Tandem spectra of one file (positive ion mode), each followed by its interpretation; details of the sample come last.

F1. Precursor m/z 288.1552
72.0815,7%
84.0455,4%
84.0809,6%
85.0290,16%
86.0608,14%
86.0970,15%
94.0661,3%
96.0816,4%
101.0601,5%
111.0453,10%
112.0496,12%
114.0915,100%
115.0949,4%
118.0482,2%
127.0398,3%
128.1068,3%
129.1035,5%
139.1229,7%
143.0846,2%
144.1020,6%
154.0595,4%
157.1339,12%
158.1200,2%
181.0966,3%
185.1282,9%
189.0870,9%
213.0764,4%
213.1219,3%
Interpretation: Ion formula probably C12H22N3O5+. Eluted at 0.5 min.
Peak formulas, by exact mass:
- 72.0815 C4H10N+
- 84.0809 C5H10N+
- 85.0290 C4H5O2+
- 86.0608 C4H8NO+
- 86.0970 C5H12N+
- 101.0601 C5H9O2+
- 114.0915 C6H12NO+
- 139.1229 C8H15N2+
- 144.1020 C7H14NO2+
- 157.1339 C8H17N2O+
- 185.1282 C9H17N2O2+
- 189.0870 C7H13N2O4+
- 213.0764 C10H13O5+

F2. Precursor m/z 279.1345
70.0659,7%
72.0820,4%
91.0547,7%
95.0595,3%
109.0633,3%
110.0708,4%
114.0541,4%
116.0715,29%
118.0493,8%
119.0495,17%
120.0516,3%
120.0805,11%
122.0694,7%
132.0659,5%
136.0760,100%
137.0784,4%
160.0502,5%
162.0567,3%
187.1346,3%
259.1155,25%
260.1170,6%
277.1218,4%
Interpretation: Likely tyrosyl-proline, NC(Cc1ccc(O)cc1)C(=O)N1CCCC1C(=O)O or a close isomer (C14H18N2O4, [M+H]+). Class: Carboxylic acids and derivatives. Eluted at 0.8 min.
Peak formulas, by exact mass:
- 70.0659 C4H8N+
- 91.0547 C7H7+
- 116.0715 C5H10NO2+
- 118.0493 C4H8NO3+
- 119.0495 C8H7O+
- 120.0805 C8H10N+
- 132.0659 C5H10NO3+
- 136.0760 C8H10NO+
Possible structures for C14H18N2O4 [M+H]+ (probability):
- 0.88 tyrosyl-proline, NC(Cc1ccc(O)cc1)C(=O)N1CCCC1C(=O)O
- 0.12 none of these

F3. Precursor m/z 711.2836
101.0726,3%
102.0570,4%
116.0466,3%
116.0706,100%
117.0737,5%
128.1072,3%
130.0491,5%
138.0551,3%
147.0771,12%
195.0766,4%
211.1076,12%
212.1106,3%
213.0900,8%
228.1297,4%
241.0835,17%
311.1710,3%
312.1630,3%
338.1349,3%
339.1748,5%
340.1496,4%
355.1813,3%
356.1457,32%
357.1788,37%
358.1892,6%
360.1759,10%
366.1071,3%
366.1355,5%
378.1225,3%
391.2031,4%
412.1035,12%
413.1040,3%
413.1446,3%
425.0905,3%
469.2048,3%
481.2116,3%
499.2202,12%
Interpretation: Ion formula probably C30H43N6O14+. Another ion of the same compound would help confirm this. Eluted at 0.9 min.
Peak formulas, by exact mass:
- 116.0706 C5H10NO2+
- 130.0491 C5H8NO3+
- 147.0771 C5H11N2O3+
- 195.0766 C9H11N2O3+
- 211.1076 C10H15N2O3+
- 241.0835 C11H9N6O+
- 339.1748 C25H23O+
- 356.1457 C15H22N3O7+
- 412.1035 C21H18NO8+

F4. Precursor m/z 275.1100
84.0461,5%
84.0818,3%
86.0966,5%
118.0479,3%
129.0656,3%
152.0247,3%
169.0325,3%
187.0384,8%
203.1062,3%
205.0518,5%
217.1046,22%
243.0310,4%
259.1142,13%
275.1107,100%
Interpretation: Low-mass fragments fit 129.0656 C5H9N2O2+, 86.0966 C5H12N+. Eluted at 1.1 min.

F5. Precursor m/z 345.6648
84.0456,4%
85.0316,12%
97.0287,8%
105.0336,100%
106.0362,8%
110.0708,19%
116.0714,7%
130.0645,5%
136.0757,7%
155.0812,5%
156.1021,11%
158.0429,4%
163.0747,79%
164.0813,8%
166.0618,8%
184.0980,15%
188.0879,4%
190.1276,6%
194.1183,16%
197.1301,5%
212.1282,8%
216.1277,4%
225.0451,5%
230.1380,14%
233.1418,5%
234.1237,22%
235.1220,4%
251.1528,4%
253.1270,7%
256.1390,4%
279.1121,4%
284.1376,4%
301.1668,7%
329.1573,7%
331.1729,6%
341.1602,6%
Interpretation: Low-mass fragments fit 136.0757 C8H10NO+, 97.0287 C5H5O2+. Eluted at 1.2 min.

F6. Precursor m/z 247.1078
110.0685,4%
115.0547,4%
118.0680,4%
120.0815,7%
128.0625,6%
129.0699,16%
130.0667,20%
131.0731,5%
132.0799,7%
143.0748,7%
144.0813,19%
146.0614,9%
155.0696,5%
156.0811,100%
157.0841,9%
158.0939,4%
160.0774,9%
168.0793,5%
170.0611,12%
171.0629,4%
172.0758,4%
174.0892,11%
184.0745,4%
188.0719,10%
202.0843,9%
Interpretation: Ion formula probably C13H15N2O3+. This spectrum alone may not be enough to confirm it. Eluted at 1.5 min.
Peak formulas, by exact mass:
- 115.0547 C9H7+
- 120.0815 C8H10N+
- 129.0699 C10H9+
- 132.0799 C9H10N+
- 144.0813 C10H10N+
- 155.0696 C8H11O3+
- 156.0811 C11H10N+
- 170.0611 C11H8NO+

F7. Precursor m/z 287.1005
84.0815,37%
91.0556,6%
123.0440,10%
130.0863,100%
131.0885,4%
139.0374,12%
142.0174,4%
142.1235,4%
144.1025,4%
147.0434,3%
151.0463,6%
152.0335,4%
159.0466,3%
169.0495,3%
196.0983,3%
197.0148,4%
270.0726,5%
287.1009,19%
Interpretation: Tentatively Phenylacetylglutamine, NC(=O)CCC(NC(=O)Cc1ccccc1)C(=O)O or a related isomer (C13H16N2O4, [M+Na]+). Eluted at 1.8 min.
Peak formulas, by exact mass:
- 84.0815 C5H10N+
- 123.0440 C7H7O2+
- 130.0863 C6H12NO2+
- 139.0374 C5H8NaO3+
- 152.0335 C7H6NO3+
- 287.1009 C13H16N2NaO4+ precursor
Possible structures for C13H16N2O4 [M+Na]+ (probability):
- 0.25 Phenylacetylglutamine, NC(=O)CCC(NC(=O)Cc1ccccc1)C(=O)O
- 0.75 none of these

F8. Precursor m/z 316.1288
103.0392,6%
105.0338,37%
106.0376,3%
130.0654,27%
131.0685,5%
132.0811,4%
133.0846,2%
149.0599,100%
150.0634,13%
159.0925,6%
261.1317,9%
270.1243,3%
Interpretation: Candidate ion formulas, none certain: C16H18N3O4+ (score 0.59, explains 79%). Top candidate: [M+H]+ of C16H17N3O4. Assuming C16H18N3O4+: peaks explained: 159.0925 C10H11N2+, 149.0599 C9H9O2+, 130.0654 C9H8N+, 105.0338 C7H5O+, 103.0392 C4H7O3+. Eluted at 2.1 min.

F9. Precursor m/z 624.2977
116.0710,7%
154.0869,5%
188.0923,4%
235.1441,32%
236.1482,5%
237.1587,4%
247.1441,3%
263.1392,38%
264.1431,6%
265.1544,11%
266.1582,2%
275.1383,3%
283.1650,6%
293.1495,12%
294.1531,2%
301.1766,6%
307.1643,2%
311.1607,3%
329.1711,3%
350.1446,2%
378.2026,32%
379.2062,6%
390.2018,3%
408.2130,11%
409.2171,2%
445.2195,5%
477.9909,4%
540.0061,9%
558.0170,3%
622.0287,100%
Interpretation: Low-mass fragments fit 154.0869 C8H12NO2+, 116.0710 C5H10NO2+. Eluted at 2.2 min.

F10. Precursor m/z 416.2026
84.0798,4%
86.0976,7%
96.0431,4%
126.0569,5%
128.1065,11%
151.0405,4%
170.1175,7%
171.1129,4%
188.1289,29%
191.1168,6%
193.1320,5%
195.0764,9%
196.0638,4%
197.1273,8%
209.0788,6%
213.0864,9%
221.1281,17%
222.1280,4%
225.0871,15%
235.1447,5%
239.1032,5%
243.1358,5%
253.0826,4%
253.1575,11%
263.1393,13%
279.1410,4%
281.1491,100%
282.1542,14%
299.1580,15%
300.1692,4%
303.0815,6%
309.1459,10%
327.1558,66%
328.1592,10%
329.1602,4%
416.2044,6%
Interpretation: Low-mass fragments fit 170.1175 C9H16NO2+. Candidate ion formulas, none certain: C18H30N3O8+ (score 0.27, explains 67%). Eluted at 2.4 min.

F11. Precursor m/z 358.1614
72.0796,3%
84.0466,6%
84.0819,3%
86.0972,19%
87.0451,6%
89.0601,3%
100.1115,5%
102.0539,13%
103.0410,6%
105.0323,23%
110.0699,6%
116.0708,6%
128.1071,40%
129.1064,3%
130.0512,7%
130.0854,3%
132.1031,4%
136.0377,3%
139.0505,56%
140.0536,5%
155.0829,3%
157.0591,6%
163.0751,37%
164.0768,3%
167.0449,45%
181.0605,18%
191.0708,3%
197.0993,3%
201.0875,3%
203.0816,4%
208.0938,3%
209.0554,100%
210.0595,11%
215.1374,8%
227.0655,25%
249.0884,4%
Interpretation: Low-mass fragments fit 167.0449 C7H7N2O3+, 139.0505 C6H7N2O2+, 128.1071 C7H14NO+, 116.0708 C5H10NO2+. Candidate ion formulas, none certain: C15H24N3O7+ (score 0.09, explains 57%). Eluted at 2.6 min.

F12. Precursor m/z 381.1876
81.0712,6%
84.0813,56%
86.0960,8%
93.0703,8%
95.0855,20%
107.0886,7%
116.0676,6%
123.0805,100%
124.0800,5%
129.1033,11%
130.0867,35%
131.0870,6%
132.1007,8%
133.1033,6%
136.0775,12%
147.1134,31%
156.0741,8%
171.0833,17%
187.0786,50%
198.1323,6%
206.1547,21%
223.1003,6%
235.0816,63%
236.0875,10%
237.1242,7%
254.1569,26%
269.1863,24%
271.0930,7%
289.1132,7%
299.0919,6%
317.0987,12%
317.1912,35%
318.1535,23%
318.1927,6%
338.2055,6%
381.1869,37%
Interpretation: Low-mass fragments fit 147.1134 C6H15N2O2+, 130.0867 C6H12NO2+, 123.0805 C8H11O+, 95.0855 C7H11+, 93.0703 C7H9+, 86.0960 C5H12N+, 84.0813 C5H10N+. Candidate ion formulas, none certain: C16H33N2O4S2+ (score 0.22, explains 66%). Eluted at 2.6 min.

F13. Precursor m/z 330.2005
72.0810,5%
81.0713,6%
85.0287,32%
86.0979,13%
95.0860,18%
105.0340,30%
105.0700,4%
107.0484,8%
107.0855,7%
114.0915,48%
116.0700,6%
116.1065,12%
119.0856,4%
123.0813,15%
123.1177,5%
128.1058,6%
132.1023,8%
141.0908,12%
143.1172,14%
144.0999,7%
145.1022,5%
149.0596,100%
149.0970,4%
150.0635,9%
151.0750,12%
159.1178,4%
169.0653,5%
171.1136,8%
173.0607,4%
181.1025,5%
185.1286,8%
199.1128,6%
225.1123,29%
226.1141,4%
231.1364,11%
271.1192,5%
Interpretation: Low-mass fragments fit 141.0908 C8H13O2+, 132.1023 C6H14NO2+, 114.0915 C6H12NO+, 107.0855 C8H11+, 95.0860 C7H11+, 85.0287 C4H5O2+, 72.0810 C4H10N+. Eluted at 2.9 min.

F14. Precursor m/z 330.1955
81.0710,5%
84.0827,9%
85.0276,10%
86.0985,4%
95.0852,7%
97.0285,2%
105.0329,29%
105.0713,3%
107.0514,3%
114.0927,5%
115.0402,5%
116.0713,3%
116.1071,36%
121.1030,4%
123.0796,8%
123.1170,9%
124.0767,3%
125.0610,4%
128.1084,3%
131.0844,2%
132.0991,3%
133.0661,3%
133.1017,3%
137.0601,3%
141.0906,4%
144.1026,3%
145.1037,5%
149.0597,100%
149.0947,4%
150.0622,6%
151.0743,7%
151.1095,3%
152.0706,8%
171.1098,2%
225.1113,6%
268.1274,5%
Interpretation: Low-mass fragments fit 152.0706 C8H10NO2+, 123.1170 C9H15+, 116.1071 C6H14NO+, 95.0852 C7H11+. Eluted at 3.0 min.

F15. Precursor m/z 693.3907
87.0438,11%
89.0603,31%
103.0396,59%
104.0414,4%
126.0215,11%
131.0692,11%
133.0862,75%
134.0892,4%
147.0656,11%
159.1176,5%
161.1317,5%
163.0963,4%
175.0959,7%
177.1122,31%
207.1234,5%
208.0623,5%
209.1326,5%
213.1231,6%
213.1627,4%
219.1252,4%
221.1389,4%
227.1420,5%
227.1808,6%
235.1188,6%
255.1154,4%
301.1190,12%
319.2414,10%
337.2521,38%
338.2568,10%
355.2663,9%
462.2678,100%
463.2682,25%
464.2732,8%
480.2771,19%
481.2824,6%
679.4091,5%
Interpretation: Low-mass fragments fit 147.0656 C6H11O4+, 133.0862 C6H13O3+, 89.0603 C4H9O2+, 87.0438 C4H7O2+. Eluted at 3.6 min.

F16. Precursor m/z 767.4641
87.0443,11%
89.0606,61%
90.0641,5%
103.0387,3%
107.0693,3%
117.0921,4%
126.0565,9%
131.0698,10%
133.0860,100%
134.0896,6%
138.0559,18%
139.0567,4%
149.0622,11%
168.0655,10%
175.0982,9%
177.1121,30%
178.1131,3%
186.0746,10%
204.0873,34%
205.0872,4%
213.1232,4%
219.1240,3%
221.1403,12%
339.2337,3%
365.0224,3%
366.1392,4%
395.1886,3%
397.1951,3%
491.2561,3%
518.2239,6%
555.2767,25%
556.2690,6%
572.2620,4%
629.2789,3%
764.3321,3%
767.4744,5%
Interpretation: [M+H]+ of C34H70O18, probably HO-PEG17-OH, OCCOCCOCCOCCOCCOCCOCCOCCOCCOCCOCCOCCOCCOCCOCCOCCOCCO. Another ion of the same compound would help confirm this. Eluted at 3.7 min.
Peak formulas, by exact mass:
- 87.0443 C4H7O2+
- 89.0606 C4H9O2+ (piece *CCOCCO)
- 131.0698 C6H11O3+
- 133.0860 C6H13O3+ (piece *CCOCCOCCO)
- 177.1121 C8H17O4+ (piece *CCOCCOCCOCCO)

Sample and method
Sample origin: Homo sapiens
Instrument: maXis
Study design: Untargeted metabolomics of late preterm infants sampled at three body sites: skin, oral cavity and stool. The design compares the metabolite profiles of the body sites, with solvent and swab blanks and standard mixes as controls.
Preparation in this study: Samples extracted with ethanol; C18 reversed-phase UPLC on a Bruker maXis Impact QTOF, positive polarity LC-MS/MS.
Method: C18 RP-UPLC maXis Impact positive mode
Material: feces
Clinical group: healthy late preterm infant
Repository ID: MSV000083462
